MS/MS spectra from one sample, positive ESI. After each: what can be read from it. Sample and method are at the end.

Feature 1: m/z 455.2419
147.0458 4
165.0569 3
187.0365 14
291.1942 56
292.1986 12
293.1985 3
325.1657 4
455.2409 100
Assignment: Ion C25H36NaO6+, likely [M+Na]+ of C25H36O6; structure open. (p = 0.85). RT = 6.8 min

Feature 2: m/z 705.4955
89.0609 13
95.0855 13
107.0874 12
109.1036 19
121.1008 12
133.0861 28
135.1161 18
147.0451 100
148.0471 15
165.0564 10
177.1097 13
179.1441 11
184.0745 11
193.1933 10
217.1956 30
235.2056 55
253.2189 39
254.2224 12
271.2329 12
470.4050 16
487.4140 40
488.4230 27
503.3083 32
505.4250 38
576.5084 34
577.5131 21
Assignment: By mass alone: 133.0861 C6H13O3+, 121.1008 C9H13+, 95.0855 C7H11+. Possible markers: 133.0861 (polyethylene glycol unit). No confident formula. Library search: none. RT = 8.1 min

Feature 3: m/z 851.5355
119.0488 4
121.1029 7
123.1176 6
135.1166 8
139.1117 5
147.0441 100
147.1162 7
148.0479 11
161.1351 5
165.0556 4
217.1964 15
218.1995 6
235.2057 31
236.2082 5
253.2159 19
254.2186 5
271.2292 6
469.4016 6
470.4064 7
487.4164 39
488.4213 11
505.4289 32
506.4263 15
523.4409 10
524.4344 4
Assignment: By mass alone: 135.1166 C10H15+, 123.1176 C9H15+. No confident formula. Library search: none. RT = 8.7 min

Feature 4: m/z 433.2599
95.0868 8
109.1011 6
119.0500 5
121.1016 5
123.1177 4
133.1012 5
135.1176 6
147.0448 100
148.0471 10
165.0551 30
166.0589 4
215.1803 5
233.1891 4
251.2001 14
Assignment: Ion C25H37O6+, likely [M+H]+ of C25H36O6; structure open. (p = 0.87). RT = 6.8 min

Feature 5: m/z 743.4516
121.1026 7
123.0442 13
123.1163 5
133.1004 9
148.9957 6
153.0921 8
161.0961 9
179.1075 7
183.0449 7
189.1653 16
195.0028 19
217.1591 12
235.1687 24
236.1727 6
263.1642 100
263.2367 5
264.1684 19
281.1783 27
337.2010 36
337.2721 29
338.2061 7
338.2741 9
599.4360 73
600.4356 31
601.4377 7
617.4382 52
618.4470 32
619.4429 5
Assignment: By mass alone: 123.1163 C9H15+, 123.0442 C7H7O2+. No confident formula. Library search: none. RT = 9.1 min

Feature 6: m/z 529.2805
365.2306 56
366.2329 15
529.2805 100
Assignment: Best ion formula, uncertain: C28H42NaO8+. A better scan would help confirm this. (p = 0.54). RT = 6.4 min

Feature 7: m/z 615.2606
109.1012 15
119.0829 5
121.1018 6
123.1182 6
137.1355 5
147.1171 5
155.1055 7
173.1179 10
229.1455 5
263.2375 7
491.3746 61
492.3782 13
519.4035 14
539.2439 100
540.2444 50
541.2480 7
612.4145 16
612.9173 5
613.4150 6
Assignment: By mass alone: 173.1179 C9H17O3+, 121.1018 C9H13+, 109.1012 C8H13+. No confident formula. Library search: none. RT = 8.8 min

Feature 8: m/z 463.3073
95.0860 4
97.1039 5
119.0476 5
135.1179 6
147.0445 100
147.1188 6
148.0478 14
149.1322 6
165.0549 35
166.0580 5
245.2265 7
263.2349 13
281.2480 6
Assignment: Best ion formula, uncertain: C27H43O6+. (p = 0.76). RT = 7.0 min

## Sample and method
Source given for the study: food metagenome
Instrument: maXis
Material: thai pepper
Method: dilution 1x
Data set: GFOP - subsets - Qemistree
